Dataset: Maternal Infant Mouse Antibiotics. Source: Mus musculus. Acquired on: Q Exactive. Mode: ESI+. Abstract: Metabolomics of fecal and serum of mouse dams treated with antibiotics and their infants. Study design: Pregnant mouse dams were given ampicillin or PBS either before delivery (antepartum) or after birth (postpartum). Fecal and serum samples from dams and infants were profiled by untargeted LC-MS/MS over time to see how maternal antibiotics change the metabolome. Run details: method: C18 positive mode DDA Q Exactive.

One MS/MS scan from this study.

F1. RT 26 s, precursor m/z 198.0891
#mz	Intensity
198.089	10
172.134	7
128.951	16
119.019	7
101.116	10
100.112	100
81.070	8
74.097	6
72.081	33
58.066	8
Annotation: Ion formula probably C8H17KNO2+. This ion alone may not settle the call. Estimated probability 0.57.
Annotated peaks: m/z 58.066 C3H8N+; m/z 72.081 C4H10N+; m/z 74.097 C4H12N+; m/z 81.070 C6H9+; m/z 100.112 C6H14N+ (loss of C2H3KO2); m/z 198.089 C8H17KNO2+ precursor
